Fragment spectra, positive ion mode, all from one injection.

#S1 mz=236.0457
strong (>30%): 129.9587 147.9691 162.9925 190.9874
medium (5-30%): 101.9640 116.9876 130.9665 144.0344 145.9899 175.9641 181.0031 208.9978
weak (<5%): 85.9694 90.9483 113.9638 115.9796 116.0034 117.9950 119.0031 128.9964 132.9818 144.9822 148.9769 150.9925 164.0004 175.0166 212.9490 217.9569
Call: Reads as inorganic or metal-containing ion. Retention time: 0.3 min.

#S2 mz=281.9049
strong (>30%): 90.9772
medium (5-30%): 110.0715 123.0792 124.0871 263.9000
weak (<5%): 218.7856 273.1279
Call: Reads as inorganic or metal-containing ion. This scan alone may not settle the call. Retention time: 1.6 min.

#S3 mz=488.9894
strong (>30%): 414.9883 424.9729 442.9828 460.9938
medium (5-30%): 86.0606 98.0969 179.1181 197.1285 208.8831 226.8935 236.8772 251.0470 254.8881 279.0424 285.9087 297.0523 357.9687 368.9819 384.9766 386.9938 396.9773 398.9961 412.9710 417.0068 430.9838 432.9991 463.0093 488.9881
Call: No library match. Formula: undetermined. Neutral losses: CO to 460.9938, CH2O2 to 442.9828, CH2O2 + H2O to 424.9729, C2H2O3 to 414.9883. Small ions: 98.0969 C6H12N+, 86.0606 C4H8NO+. Retention time: 2.8 min.

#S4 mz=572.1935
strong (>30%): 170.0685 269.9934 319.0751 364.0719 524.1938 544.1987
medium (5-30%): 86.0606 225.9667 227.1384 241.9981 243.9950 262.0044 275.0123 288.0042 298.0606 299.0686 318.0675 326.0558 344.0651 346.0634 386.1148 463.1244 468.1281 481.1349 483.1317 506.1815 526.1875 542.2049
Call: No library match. Formula: undetermined. Neutral losses: CO to 544.1987, CH2O2 to 526.1875. Small ions: 86.0606 C4H8NO+. Retention time: 2.9 min.

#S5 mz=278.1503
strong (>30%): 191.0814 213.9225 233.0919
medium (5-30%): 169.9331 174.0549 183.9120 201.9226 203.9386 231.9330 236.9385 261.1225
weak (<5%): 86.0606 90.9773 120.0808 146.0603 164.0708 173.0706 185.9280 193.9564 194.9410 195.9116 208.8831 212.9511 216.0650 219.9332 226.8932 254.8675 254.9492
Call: Composition C14H20N3O3+; not identified further. This ion alone may not settle the call. Much of the strong signal is not assigned to this ion. Retention time: 3.1 min.

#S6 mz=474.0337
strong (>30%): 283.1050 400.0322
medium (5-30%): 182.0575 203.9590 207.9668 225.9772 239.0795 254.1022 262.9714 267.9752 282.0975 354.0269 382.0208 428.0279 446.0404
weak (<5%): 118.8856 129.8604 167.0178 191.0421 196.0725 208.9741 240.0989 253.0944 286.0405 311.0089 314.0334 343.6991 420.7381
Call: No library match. Formula: undetermined. Neutral losses: CH2O2 to 428.0279, C2H2O3 to 400.0322. Retention time: 3.3 min.

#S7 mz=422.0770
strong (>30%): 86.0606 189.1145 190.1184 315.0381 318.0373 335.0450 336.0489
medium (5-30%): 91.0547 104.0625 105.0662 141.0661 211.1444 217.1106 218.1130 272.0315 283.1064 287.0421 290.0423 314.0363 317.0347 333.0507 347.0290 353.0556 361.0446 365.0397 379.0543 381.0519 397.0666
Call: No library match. Formula: undetermined. Small ions: 141.0661 C6H9N2O2+, 105.0662 C3H9N2O2+, 91.0547 C7H7+, 86.0606 C4H8NO+. Retention time: 3.3 min.

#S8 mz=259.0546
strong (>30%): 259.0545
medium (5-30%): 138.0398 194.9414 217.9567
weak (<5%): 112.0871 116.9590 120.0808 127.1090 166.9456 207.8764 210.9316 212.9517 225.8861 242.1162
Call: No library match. Formula: undetermined. Retention time: 3.6 min.

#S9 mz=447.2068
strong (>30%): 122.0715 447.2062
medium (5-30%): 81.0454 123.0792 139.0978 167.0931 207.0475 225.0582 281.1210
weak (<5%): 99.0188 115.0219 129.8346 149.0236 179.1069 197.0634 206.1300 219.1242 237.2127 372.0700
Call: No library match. Tentative formulas, best first: C22H31N4O4S+ 0.31. Small ions: 167.0931 C7H11N4O+, 139.0978 C6H11N4+, 122.0715 C6H8N3+, 81.0454 C4H5N2+. Retention time: 3.7 min.

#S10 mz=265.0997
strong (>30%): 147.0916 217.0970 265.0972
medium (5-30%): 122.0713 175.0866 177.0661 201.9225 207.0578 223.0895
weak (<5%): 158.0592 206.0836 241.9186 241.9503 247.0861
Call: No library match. Tentative formulas, best first: C13H17N2O2S+ 0.64. If right, neutral C13H16N2O2S, [M+H]+. Under C13H17N2O2S+: main product ions: 223.0895 C11H15N2OS+, 217.0970 C12H13N2O2+, 177.0661 C9H9N2O2+, 175.0866 C10H11N2O+, 147.0916 C9H11N2+. Neutral losses: CH4S to 217.0970. Retention time: 3.9 min.

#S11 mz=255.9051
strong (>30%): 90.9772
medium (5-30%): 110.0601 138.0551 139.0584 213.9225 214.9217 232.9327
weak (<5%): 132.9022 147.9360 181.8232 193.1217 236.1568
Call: Reads as inorganic or metal-containing ion. Retention time: 4.3 min.

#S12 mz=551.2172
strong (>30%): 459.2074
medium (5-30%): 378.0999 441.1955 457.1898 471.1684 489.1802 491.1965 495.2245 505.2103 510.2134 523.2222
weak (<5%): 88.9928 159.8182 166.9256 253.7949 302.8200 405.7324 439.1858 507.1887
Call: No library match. Tentative formulas, best first: C25H35N4O8S+ 0.29. Neutral losses: CO to 523.2222, C2H4O2 to 491.1965. Retention time: 5.1 min.

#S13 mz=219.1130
strong (>30%): 163.0501 [C8H7N2O2+ (loss of C4H8)] 219.1126 [C12H15N2O2+ (precursor)]
medium (5-30%): 82.9454 90.9771 149.1070 [C9H13N2+ (loss of C3H2O2)] 162.0915 [C10H12NO+ (loss of C2H3NO)] 177.1020 [C10H13N2O+ (loss of C2H2O)] 177.9668 201.1014 [C12H13N2O+ (loss of H2O)]
weak (<5%): 90.9482 107.0853 128.9505 134.9618 159.1161 160.0751 [C10H10NO+ (loss of C2H5NO)] 161.1326 201.1631
Call: Ion C12H15N2O2+, likely [M+H]+ of C12H14N2O2; structure open. Retention time: 5.2 min.

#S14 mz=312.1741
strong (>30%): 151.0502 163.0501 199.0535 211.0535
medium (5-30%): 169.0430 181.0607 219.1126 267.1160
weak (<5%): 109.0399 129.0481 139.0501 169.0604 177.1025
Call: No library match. Tentative formulas, best first: C15H26N3O2S+ 0.81. If right, neutral C15H25N3O2S, [M+H]+. Under C15H26N3O2S+: peaks explained: 267.1160 C13H19N2O2S+, 219.1126 C12H15N2O2+, 211.0535 C9H11N2O2S+, 199.0535 C8H11N2O2S+, 169.0430 C7H9N2OS+, 163.0501 C8H7N2O2+, 151.0502 C7H7N2O2+. Neutral losses: C2H7N to 267.1160. Retention time: 5.3 min.

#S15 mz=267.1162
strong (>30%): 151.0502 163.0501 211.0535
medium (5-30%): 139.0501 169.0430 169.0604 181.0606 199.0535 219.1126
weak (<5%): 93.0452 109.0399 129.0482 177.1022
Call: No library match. Tentative formulas, best first: C13H19N2O2S+ 0.86. If right, neutral C13H18N2O2S, [M+H]+. Under C13H19N2O2S+: fragments: 219.1126 C12H15N2O2+, 211.0535 C9H11N2O2S+, 199.0535 C8H11N2O2S+, 169.0430 C7H9N2OS+, 163.0501 C8H7N2O2+, 151.0502 C7H7N2O2+, 139.0501 C6H7N2O2+, 109.0399 C5H5N2O+. Neutral losses: C4H8 to 211.0535, C5H8 to 199.0535. Retention time: 5.3 min.

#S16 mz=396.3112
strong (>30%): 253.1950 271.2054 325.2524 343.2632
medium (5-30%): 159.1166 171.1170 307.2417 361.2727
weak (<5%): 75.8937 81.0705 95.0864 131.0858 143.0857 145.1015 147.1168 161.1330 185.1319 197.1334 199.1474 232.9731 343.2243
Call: Ion C23H42NO4+, likely [M+NH4]+ of C23H38O4; structure open. Much of the strong signal is not assigned to this ion. Retention time: 5.9 min.

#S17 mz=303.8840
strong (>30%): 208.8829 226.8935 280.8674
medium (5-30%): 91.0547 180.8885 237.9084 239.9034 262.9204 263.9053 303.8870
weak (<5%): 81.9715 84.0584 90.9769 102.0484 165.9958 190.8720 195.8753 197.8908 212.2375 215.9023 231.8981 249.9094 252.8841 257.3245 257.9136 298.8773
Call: Reads as inorganic or metal-containing ion. Retention time: 6.1 min.

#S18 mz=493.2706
strong (>30%): 122.0601 [C7H8NO+] 493.2700 [C29H37N2O5+ (precursor)]
medium (5-30%): 89.0606 94.0657 [C6H8N+] 219.0776 [C11H11N2O3+] 237.1642 [C18H21+] 457.2487 [C29H33N2O3+ (loss of 2 H2O)] 475.2602 [C29H35N2O4+ (loss of H2O)]
weak (<5%): 152.0174 177.1114 252.7209 305.2918 354.2073 [C22H28NO3+]
Call: Best ion formula, uncertain: C29H37N2O5+. Retention time: 6.1 min.
Possible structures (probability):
- 0.29 Maltophilin, CCC1CC2CC3C4CC=CC(=O)NCCC(O)C5NC(=O)C(=C(O)C=CC4CC(=O)C3C2C1C)C5=O as [M+H-H2O]+
- 0.07 Clifednamide A, CC(=O)C1C(C)CC2C1C=CC1C3CC=CC(=O)NCCCC4NC(=O)C(=C(O)C=CC3CC12)C4=O as [M+H]+
- 0.06 C=CC1CC2CC3C4CC=CC(=O)NCCCC5NC(=O)C(=C(O)C=CC4CC(=O)C3C2C1C)C5=O as [M+H]+
- 0.58 other

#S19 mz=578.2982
strong (>30%): 122.0602 [C7H8NO+] 457.2482 [C23H38ClN2O5+] 475.2589 [C23H40ClN2O6+]
medium (5-30%): 94.0656 [C6H8N+] 209.1326 [C16H17+] 219.0762 [C11H11N2O3+] 237.0866 [C11H13N2O4+] 237.1641 [C18H21+] 238.1708 239.1793 [C18H23+] 429.2547 431.2307 [C21H36ClN2O5+] 449.2432 493.2706 529.2437
weak (<5%): 96.0812 [C6H10N+] 140.0710 154.0502 191.0807 211.1479 213.1639 221.0924 [C11H13N2O3+] 277.1580 [C20H21O+] 401.1915 507.2840 511.2325 543.2595 561.2699
Call: Ion C30H45ClN3O6+, likely [M+NH4]+ of C30H41ClN2O6; structure open. This ion alone may not settle the call. Retention time: 6.2 min.

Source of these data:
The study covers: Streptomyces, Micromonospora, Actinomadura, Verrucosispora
Mass spectrometer: Q Exactive
Time: 7 days
Extract: ethyl acetate
Material: bacterial culture crude extract
Strain: PTE-067
Medium: medium A1
Method: Q Exactive, C18, positive mode
Study: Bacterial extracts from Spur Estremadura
